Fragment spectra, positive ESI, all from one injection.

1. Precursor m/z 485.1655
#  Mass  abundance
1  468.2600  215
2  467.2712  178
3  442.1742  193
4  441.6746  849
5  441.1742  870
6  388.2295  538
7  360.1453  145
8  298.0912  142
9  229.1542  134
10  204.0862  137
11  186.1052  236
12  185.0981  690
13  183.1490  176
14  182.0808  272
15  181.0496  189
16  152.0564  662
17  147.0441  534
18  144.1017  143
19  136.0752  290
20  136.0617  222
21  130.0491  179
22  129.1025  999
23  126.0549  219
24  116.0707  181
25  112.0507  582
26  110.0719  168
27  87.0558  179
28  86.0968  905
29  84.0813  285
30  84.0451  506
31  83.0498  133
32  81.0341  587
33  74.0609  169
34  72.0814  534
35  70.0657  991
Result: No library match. No confident formula. Fragments with one fitting formula: 136.0617 C5H6N5+, 129.1025 C6H13N2O+, 126.0549 C6H8NO2+, 116.0707 C5H10NO2+, 112.0507 C4H6N3O+, 110.0719 C5H8N3+, 87.0558 C3H7N2O+, 86.0968 C5H12N+, 84.0813 C5H10N+, 84.0451 C4H6NO+, 83.0498 C5H7O+, 81.0341 C5H5O+, 72.0814 C4H10N+, 70.0657 C4H8N+. Commonly read as 136.0617 (protonated adenine), 110.0719 (histidine immonium), 86.0968 (leucine or isoleucine immonium), though other structures fit. Retention time: 6.1 min.

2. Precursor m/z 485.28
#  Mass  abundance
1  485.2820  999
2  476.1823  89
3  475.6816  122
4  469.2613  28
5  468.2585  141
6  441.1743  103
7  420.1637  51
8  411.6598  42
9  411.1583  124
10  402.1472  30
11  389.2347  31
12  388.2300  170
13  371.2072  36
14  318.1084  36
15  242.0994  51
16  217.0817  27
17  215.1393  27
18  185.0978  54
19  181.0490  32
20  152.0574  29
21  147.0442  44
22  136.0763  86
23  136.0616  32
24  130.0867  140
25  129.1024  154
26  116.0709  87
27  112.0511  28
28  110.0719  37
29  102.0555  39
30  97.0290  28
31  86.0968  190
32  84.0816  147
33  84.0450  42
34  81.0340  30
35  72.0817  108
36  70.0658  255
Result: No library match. No confident formula. Fragments with one fitting formula: 136.0763 C8H10NO+, 130.0867 C6H12NO2+, 129.1024 C6H13N2O+, 116.0709 C5H10NO2+, 112.0511 C4H6N3O+, 110.0719 C5H8N3+, 102.0555 C4H8NO2+, 97.0290 C5H5O2+, 86.0968 C5H12N+, 84.0450 C4H6NO+, 81.0340 C5H5O+, 70.0658 C4H8N+. Commonly read as 136.0763 (tyrosine immonium), 86.0968 (leucine or isoleucine immonium), 84.0450 (glutamate or glutamine fragment), though other structures fit. Retention time: 6.2 min.

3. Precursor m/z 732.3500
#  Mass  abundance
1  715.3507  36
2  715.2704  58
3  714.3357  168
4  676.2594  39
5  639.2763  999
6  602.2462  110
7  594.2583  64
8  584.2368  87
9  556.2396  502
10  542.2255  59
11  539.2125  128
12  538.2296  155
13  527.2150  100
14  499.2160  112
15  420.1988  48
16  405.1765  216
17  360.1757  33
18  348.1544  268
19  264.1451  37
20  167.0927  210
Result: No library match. No confident formula. Retention time: 6.3 min.

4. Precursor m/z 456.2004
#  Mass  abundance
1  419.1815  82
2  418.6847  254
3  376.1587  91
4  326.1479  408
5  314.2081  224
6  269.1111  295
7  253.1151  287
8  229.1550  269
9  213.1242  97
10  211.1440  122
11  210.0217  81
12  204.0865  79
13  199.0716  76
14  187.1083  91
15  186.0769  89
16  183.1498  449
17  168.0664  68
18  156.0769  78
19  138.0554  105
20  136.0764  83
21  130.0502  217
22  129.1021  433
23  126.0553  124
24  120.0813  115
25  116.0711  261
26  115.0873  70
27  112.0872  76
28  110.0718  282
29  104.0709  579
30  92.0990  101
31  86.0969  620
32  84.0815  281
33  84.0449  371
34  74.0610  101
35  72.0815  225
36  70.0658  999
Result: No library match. No confident formula. Fragments with one fitting formula: 168.0664 C8H10NO3+, 156.0769 C6H10N3O2+, 138.0554 C7H8NO2+, 136.0764 C8H10NO+, 130.0502 C5H8NO3+, 126.0553 C6H8NO2+, 120.0813 C8H10N+, 116.0711 C5H10NO2+, 115.0873 C5H11N2O+, 112.0872 C5H10N3+, 110.0718 C5H8N3+, 104.0709 C4H10NO2+, 86.0969 C5H12N+, 84.0815 C5H10N+, 84.0449 C4H6NO+, 72.0815 C4H10N+, 70.0658 C4H8N+. Commonly read as 110.0718 (histidine immonium), 86.0969 (leucine or isoleucine immonium), 84.0815 (lysine or pipecolate immonium), though other structures fit. Retention time: 6.3 min.

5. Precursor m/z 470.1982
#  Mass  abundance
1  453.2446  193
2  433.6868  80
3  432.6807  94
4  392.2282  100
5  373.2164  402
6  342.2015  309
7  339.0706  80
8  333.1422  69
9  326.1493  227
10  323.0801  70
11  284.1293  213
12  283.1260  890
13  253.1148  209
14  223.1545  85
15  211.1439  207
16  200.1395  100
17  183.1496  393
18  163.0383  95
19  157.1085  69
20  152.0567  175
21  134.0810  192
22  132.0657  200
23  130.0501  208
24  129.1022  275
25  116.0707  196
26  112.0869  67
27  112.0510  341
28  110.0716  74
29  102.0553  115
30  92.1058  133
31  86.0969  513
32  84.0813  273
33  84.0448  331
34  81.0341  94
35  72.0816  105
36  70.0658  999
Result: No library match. No confident formula. Fragments with one fitting formula: 157.1085 C6H13N4O+, 134.0810 C5H12NO3+, 132.0657 C5H10NO3+, 130.0501 C5H8NO3+, 129.1022 C6H13N2O+, 116.0707 C5H10NO2+, 112.0869 C5H10N3+, 112.0510 C4H6N3O+, 110.0716 C5H8N3+, 102.0553 C4H8NO2+, 86.0969 C5H12N+, 84.0813 C5H10N+, 84.0448 C4H6NO+, 81.0341 C5H5O+, 70.0658 C4H8N+. Commonly read as 86.0969 (leucine or isoleucine immonium), 84.0813 (lysine or pipecolate immonium), 84.0448 (glutamate or glutamine fragment), though other structures fit. Retention time: 6.3 min.

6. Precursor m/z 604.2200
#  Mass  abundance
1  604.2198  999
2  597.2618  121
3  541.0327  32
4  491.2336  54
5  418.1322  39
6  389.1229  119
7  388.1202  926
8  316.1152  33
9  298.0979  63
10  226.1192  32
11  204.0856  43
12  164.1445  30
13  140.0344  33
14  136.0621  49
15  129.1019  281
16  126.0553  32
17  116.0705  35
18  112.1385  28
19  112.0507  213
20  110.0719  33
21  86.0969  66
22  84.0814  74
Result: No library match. No confident formula. Fragments with one fitting formula: 136.0621 C5H6N5+, 112.0507 C4H6N3O+, 86.0969 C5H12N+, 84.0814 C5H10N+. Retention time: 6.3 min.

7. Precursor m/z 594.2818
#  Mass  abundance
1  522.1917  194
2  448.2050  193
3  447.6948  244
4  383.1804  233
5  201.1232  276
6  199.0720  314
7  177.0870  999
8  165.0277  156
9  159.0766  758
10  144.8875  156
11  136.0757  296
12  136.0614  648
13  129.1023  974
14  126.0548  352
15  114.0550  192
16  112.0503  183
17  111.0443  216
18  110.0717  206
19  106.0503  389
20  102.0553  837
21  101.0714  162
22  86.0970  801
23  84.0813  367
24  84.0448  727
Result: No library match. No confident formula. Fragments with one fitting formula: 159.0766 C6H11N2O3+, 136.0757 C8H10NO+, 129.1023 C6H13N2O+, 114.0550 C5H8NO2+, 111.0443 C6H7O2+, 110.0717 C5H8N3+, 106.0503 C3H8NO3+, 102.0553 C4H8NO2+, 101.0714 C4H9N2O+, 86.0970 C5H12N+, 84.0813 C5H10N+, 84.0448 C4H6NO+. Commonly read as 136.0757 (tyrosine immonium), 110.0717 (histidine immonium), 86.0970 (leucine or isoleucine immonium), though other structures fit. Retention time: 6.4 min.

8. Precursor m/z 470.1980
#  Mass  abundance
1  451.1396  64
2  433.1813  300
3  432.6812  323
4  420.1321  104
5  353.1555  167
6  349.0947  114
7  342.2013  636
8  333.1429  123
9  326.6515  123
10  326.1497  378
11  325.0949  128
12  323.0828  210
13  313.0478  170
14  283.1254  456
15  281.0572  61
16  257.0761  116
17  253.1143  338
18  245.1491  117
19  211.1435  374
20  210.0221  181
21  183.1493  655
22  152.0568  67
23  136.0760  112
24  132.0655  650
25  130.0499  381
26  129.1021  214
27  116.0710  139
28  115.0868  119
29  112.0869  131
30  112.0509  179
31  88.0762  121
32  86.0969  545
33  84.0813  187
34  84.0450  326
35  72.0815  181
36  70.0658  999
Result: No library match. No confident formula. Fragments with one fitting formula: 136.0760 C8H10NO+, 132.0655 C5H10NO3+, 130.0499 C5H8NO3+, 116.0710 C5H10NO2+, 115.0868 C5H11N2O+, 112.0869 C5H10N3+, 112.0509 C4H6N3O+, 88.0762 C4H10NO+, 86.0969 C5H12N+, 84.0813 C5H10N+, 84.0450 C4H6NO+, 72.0815 C4H10N+, 70.0658 C4H8N+. Commonly read as 86.0969 (leucine or isoleucine immonium), 84.0813 (lysine or pipecolate immonium), 84.0450 (glutamate or glutamine fragment), though other structures fit. Retention time: 6.5 min.

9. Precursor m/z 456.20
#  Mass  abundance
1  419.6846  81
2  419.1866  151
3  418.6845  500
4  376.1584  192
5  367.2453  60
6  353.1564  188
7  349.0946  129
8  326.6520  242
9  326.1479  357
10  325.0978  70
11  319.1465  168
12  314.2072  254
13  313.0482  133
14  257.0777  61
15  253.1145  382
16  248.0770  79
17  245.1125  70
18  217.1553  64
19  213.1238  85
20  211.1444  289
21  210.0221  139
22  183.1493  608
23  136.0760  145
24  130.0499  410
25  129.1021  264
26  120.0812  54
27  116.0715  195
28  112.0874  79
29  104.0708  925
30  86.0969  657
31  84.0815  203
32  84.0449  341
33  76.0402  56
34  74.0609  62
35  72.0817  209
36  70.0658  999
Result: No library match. No confident formula. Fragments with one fitting formula: 136.0760 C8H10NO+, 130.0499 C5H8NO3+, 120.0812 C8H10N+, 116.0715 C5H10NO2+, 112.0874 C5H10N3+, 104.0708 C4H10NO2+, 86.0969 C5H12N+, 84.0815 C5H10N+, 84.0449 C4H6NO+, 70.0658 C4H8N+. Commonly read as 86.0969 (leucine or isoleucine immonium), 84.0815 (lysine or pipecolate immonium), 84.0449 (glutamate or glutamine fragment), though other structures fit. Retention time: 6.5 min.

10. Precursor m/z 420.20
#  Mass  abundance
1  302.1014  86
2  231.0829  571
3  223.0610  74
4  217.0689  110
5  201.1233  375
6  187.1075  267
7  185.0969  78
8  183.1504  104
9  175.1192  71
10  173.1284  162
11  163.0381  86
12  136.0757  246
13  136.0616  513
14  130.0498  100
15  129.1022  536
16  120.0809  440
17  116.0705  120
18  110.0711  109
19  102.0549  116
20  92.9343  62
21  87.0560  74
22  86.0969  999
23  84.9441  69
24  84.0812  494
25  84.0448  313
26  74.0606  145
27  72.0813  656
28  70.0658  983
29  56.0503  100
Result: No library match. No confident formula. Fragments with one fitting formula: 136.0757 C8H10NO+, 130.0498 C5H8NO3+, 129.1022 C6H13N2O+, 120.0809 C8H10N+, 116.0705 C5H10NO2+, 110.0711 C5H8N3+, 102.0549 C4H8NO2+, 87.0560 C3H7N2O+, 86.0969 C5H12N+, 84.0812 C5H10N+, 84.0448 C4H6NO+, 74.0606 C3H8NO+, 72.0813 C4H10N+, 70.0658 C4H8N+. Commonly read as 136.0757 (tyrosine immonium), 120.0809 (phenylalanine immonium), 86.0969 (leucine or isoleucine immonium), though other structures fit. Retention time: 6.5 min.

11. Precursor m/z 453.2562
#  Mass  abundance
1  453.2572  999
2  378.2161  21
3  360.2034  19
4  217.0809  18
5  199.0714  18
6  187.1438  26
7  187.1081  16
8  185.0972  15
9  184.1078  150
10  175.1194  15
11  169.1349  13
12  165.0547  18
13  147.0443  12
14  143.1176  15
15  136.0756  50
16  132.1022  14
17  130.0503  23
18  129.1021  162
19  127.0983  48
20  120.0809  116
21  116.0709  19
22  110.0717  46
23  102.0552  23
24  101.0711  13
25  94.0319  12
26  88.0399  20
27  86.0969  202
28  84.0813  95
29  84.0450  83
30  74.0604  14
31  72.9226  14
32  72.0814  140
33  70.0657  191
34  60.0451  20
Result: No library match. No confident formula. Fragments with one fitting formula: 136.0756 C8H10NO+, 132.1022 C6H14NO2+, 130.0503 C5H8NO3+, 129.1021 C6H13N2O+, 127.0983 C5H11N4+, 120.0809 C8H10N+, 116.0709 C5H10NO2+, 110.0717 C5H8N3+, 102.0552 C4H8NO2+, 101.0711 C4H9N2O+, 88.0399 C3H6NO2+, 86.0969 C5H12N+, 84.0813 C5H10N+, 84.0450 C4H6NO+, 74.0604 C3H8NO+, 72.0814 C4H10N+, 70.0657 C4H8N+, 60.0451 C2H6NO+. Commonly read as 136.0756 (tyrosine immonium), 120.0809 (phenylalanine immonium), 110.0717 (histidine immonium), though other structures fit. Retention time: 6.6 min.

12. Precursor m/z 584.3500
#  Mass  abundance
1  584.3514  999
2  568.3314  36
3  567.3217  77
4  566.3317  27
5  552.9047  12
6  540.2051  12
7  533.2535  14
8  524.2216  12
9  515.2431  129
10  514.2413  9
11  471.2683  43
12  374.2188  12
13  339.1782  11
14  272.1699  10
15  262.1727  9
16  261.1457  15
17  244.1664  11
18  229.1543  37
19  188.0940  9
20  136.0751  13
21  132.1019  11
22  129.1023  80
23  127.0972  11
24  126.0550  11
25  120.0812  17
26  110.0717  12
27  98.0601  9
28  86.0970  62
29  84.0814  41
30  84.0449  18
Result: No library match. No confident formula. Fragments with one fitting formula: 132.1019 C6H14NO2+, 129.1023 C6H13N2O+, 126.0550 C6H8NO2+, 120.0812 C8H10N+, 110.0717 C5H8N3+, 98.0601 C5H8NO+, 86.0970 C5H12N+, 84.0814 C5H10N+, 84.0449 C4H6NO+. Commonly read as 86.0970 (leucine or isoleucine immonium), 84.0814 (lysine or pipecolate immonium), though other structures fit. Retention time: 6.6 min.

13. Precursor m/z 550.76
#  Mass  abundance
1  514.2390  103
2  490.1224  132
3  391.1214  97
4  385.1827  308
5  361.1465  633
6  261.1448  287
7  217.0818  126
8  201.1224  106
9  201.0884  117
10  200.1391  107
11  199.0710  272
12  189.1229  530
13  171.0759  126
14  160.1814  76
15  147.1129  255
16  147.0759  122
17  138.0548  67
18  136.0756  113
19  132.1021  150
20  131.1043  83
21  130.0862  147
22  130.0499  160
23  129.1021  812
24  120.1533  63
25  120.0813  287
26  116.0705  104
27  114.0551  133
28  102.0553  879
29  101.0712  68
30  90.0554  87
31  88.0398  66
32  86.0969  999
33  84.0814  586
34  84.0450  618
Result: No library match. No confident formula. Fragments with one fitting formula: 160.1814 C8H22N3+, 147.1129 C6H15N2O2+, 136.0756 C8H10NO+, 132.1021 C6H14NO2+, 130.0862 C6H12NO2+, 130.0499 C5H8NO3+, 129.1021 C6H13N2O+, 120.0813 C8H10N+, 116.0705 C5H10NO2+, 114.0551 C5H8NO2+, 102.0553 C4H8NO2+, 101.0712 C4H9N2O+, 90.0554 C3H8NO2+, 88.0398 C3H6NO2+, 86.0969 C5H12N+, 84.0814 C5H10N+, 84.0450 C4H6NO+. Commonly read as 120.0813 (phenylalanine immonium), 86.0969 (leucine or isoleucine immonium), 84.0814 (lysine or pipecolate immonium), though other structures fit. Retention time: 6.6 min.

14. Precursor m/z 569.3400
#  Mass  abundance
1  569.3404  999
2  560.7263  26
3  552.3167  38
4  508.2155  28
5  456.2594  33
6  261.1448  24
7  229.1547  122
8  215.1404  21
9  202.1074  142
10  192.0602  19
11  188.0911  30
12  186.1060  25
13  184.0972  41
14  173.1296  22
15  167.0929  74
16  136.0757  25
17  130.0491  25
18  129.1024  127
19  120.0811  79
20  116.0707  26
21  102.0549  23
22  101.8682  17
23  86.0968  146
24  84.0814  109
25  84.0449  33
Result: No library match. No confident formula. Fragments with one fitting formula: 167.0929 C7H11N4O+, 136.0757 C8H10NO+, 129.1024 C6H13N2O+, 120.0811 C8H10N+, 116.0707 C5H10NO2+, 102.0549 C4H8NO2+, 86.0968 C5H12N+, 84.0814 C5H10N+, 84.0449 C4H6NO+. Commonly read as 136.0757 (tyrosine immonium), 120.0811 (phenylalanine immonium), 86.0968 (leucine or isoleucine immonium), though other structures fit. Retention time: 6.6 min.

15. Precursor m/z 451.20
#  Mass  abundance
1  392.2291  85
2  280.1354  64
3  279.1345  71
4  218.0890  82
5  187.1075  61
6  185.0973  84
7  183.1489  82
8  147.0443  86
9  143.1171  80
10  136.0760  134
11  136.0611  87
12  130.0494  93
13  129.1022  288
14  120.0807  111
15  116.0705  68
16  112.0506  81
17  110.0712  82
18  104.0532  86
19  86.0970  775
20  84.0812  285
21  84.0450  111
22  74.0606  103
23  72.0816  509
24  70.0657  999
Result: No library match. No confident formula. Fragments with one fitting formula: 136.0760 C8H10NO+, 129.1022 C6H13N2O+, 120.0807 C8H10N+, 116.0705 C5H10NO2+, 112.0506 C4H6N3O+, 110.0712 C5H8N3+, 86.0970 C5H12N+, 84.0812 C5H10N+, 84.0450 C4H6NO+, 74.0606 C3H8NO+, 70.0657 C4H8N+. Commonly read as 86.0970 (leucine or isoleucine immonium), 84.0812 (lysine or pipecolate immonium), 70.0657 (proline immonium), though other structures fit. Retention time: 6.7 min.

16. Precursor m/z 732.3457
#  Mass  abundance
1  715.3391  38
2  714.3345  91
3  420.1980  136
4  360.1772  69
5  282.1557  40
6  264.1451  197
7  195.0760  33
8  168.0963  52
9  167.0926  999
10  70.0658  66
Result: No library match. No confident formula. Fragments with one fitting formula: 70.0658 C4H8N+. Retention time: 6.8 min.

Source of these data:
Sample origin: Theonella swinhoei
Instrument: Q Exactive
Study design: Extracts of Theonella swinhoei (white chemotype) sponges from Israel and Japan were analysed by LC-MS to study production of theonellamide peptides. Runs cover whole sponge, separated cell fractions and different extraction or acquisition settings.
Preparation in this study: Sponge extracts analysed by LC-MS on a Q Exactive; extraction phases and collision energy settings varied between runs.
Material: sponge tissue
Title: Theonella swinhoei (white chemotype)
